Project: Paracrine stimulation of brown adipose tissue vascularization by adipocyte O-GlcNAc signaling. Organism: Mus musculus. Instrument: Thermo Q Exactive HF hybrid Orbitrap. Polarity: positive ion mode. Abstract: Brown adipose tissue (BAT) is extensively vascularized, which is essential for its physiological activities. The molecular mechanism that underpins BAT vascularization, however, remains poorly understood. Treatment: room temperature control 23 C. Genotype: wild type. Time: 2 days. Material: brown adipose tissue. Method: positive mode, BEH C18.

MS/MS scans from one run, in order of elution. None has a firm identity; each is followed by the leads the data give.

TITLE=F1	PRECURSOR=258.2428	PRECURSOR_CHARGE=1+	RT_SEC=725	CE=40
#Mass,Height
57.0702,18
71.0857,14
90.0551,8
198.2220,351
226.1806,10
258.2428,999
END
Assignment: Tentatively 3-(dodecylamino)propanoic acid, CCCCCCCCCCCCNCCC(=O)O or a related isomer (C15H31NO2, [M+H]+). (p = 0.52).
Fragment ions: m/z 57.0702 C4H9+; m/z 198.2220 C13H28N+ (C2H4O2 lost); m/z 258.2428 C15H32NO2+ (precursor)
Structure candidates for C15H31NO2 [M+H]+, most likely first: 3-(dodecylamino)propanoic acid, CCCCCCCCCCCCNCCC(=O)O (0.52); not listed (0.48)

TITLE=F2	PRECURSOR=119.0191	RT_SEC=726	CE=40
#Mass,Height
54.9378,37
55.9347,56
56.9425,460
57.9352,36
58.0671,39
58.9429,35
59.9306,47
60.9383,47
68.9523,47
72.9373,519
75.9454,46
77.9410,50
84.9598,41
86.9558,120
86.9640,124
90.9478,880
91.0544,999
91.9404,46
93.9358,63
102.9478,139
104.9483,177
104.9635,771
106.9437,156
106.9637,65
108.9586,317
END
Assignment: Reads as inorganic or metal-containing ion. (p = 0.80) The spectrum may be mixed.

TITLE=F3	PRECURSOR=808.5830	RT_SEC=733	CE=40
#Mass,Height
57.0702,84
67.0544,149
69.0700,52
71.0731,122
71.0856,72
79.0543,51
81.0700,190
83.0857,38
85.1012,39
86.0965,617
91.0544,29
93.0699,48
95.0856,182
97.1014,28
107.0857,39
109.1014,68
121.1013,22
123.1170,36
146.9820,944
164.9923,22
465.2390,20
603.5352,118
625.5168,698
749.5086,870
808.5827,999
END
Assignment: C44H84NNaO8P+; most likely C44H84NO8P as [M+Na]+. No structure assigned. Class: Glycerophospholipids. (p = 0.70).
Fragment ions: m/z 57.0702 C4H9+; m/z 67.0544 C5H7+; m/z 69.0700 C5H9+; m/z 71.0856 C5H11+; m/z 79.0543 C6H7+; m/z 81.0700 C6H9+; m/z 83.0857 C6H11+; m/z 85.1012 C6H13+; m/z 86.0965 C5H12N+; m/z 93.0699 C7H9+; m/z 95.0856 C7H11+; m/z 107.0857 C8H11+; m/z 109.1014 C8H13+; m/z 146.9820 C2H5NaO4P+; m/z 749.5086 C41H75NaO8P+ (C3H9N lost); m/z 808.5827 C44H84NNaO8P+ (precursor)

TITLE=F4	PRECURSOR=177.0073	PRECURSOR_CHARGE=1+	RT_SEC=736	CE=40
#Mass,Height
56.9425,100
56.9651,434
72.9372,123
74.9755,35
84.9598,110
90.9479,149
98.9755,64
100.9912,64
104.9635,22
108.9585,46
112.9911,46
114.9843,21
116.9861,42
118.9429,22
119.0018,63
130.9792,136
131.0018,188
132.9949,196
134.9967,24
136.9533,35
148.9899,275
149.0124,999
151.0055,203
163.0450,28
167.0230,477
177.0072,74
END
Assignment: Reads as calcium adduct ion (CaC5H8NO2Na+). (p = 0.93)

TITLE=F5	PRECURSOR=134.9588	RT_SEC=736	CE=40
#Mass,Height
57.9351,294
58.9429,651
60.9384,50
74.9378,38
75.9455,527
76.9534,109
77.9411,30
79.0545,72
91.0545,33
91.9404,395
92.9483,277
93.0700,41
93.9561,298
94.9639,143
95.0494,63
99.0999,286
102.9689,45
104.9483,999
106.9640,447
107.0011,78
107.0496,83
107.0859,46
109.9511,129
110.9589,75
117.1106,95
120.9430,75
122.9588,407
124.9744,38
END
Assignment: Reads as inorganic or metal-containing ion. (p = 0.80) The spectrum may be mixed.

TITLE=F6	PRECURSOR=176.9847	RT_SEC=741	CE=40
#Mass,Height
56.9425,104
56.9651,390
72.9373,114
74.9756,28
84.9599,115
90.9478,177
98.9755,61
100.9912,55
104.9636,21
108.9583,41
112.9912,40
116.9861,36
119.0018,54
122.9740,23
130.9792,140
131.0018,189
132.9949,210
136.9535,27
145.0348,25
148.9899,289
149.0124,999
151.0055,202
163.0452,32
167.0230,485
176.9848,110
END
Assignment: Reads as metal adduct ion. (p = 0.56) The spectrum may be mixed.

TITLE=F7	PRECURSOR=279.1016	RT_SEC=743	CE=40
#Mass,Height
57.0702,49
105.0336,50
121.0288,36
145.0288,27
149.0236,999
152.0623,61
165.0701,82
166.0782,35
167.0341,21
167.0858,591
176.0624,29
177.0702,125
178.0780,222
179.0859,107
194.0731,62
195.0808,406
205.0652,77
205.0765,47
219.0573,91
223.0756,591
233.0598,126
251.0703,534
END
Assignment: Tentatively 2-ethoxy-3-phenylnaphthalene-1,4-dione, CCOC1=C(c2ccccc2)C(=O)c2ccccc2C1=O or a related isomer (C18H14O3, [M+H]+). (p = 0.51) The spectrum may be mixed.
Fragment ions: m/z 105.0336 C7H5O+ (C11H10O2 lost); m/z 149.0236 C8H5O3+ (C10H10 lost); m/z 165.0701 C13H9+ (C5H6O3 lost); m/z 167.0858 C13H11+ (C5H4O3 lost); m/z 177.0702 C14H9+ (C4H6O3 lost); m/z 178.0780 C14H10+•; m/z 179.0859 C14H11+ (C4H4O3 lost); m/z 195.0808 C14H11O+ (C4H4O2 lost); m/z 205.0652 C15H9O+ (C3H6O2 lost); m/z 223.0756 C15H11O2+ (C3H4O lost); m/z 233.0598 C16H9O2+ (C2H6O lost); m/z 251.0703 C16H11O3+ (C2H4 lost)
Structure candidates, most likely first: 2-ethoxy-3-phenylnaphthalene-1,4-dione, CCOC1=C(c2ccccc2)C(=O)c2ccccc2C1=O as [M+H]+ (0.49); 2-ethoxy-6-phenylnaphthalene-1,4-dione, CCOC1=CC(=O)c2cc(-c3ccccc3)ccc2C1=O as [M+H]+ (0.07); ethyl 2-[3-(2-hydroxyphenyl)prop-2-enoyl]benzoate, CCOC(=O)c1ccccc1C(=O)C=Cc1ccccc1O as [M+H-H2O]+ (0.04); CCOC1=C(c2ccccc2)C(=O)C(=O)c2ccccc21 as [M+H]+ (in silico) (0.03); not listed (0.37)

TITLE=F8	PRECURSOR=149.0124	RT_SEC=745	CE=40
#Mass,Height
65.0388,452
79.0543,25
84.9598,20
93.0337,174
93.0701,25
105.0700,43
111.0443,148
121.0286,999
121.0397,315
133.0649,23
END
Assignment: No confident match or formula. The spectrum may be mixed.

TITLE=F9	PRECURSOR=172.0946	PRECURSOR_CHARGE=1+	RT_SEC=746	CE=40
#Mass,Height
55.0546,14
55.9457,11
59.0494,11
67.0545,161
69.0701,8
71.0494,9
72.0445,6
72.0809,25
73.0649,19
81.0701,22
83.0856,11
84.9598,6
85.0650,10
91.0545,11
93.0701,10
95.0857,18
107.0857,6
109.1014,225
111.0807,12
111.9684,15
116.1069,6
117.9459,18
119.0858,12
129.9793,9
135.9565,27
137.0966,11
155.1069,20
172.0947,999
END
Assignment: Not annotated.

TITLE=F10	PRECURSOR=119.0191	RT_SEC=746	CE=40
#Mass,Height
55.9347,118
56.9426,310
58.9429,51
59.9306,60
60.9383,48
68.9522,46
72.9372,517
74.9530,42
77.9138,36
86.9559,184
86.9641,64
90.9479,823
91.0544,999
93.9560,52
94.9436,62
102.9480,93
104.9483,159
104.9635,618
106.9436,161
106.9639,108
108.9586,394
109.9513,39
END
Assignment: Reads as inorganic or metal-containing ion. (p = 0.80)

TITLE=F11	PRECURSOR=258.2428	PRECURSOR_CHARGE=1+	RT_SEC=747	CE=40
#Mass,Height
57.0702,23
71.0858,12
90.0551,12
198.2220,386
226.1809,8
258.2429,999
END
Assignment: Tentatively 3-(dodecylamino)propanoic acid, CCCCCCCCCCCCNCCC(=O)O or a related isomer (C15H31NO2, [M+H]+). Class: Carboxylic acids and derivatives. (p = 0.52).
Fragment ions: m/z 57.0702 C4H9+; m/z 198.2220 C13H28N+ (C2H4O2 lost); m/z 258.2429 C15H32NO2+ (precursor)
Structure candidates for C15H31NO2 [M+H]+, most likely first: 3-(dodecylamino)propanoic acid, CCCCCCCCCCCCNCCC(=O)O (0.52); not listed (0.48)

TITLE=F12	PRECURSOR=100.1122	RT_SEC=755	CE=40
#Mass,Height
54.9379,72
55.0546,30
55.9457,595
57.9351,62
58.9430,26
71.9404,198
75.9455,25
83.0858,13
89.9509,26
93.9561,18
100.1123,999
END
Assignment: Composition C6H14N+; not identified further. The spectrum may be mixed.

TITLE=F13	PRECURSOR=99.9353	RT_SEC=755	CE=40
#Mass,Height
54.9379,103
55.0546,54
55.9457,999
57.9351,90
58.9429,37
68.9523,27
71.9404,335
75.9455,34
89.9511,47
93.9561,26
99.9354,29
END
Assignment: Reads as inorganic or metal-containing ion. (p = 0.80) The spectrum may be mixed.

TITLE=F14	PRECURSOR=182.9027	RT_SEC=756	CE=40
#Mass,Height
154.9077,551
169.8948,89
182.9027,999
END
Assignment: Reads as inorganic or metal-containing ion. (p = 0.80)

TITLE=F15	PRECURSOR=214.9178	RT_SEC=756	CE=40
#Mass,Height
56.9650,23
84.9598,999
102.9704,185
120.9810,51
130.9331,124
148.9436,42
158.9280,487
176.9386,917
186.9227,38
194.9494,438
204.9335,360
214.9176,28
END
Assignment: Reads as inorganic or metal-containing ion. (p = 0.80)

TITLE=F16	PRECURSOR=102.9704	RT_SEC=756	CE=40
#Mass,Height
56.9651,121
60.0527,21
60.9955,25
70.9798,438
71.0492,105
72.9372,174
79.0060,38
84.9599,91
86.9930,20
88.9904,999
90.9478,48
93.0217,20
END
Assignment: Losses from the precursor: CH2O2 to 56.9651.

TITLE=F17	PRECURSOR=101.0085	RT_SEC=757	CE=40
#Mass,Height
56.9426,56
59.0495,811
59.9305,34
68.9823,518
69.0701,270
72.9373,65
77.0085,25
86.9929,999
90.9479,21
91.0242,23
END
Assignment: Reads as magnesium adduct ion (MgC2H5O3+). (p = 0.75) The spectrum may be mixed.

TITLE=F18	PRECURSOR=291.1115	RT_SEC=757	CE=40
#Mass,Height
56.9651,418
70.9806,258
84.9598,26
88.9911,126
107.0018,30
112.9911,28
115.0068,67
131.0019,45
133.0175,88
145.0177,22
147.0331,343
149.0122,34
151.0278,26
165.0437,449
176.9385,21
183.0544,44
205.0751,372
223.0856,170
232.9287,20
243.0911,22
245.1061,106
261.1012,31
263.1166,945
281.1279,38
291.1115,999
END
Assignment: Reads as calcium adduct ion (CaC11H23O6+). (p = 0.83)

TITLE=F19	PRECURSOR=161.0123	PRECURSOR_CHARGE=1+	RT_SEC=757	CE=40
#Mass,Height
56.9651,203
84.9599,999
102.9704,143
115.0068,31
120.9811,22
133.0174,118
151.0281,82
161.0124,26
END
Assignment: Reads as calcium adduct ion (CaC4H9O4+). (p = 0.79)
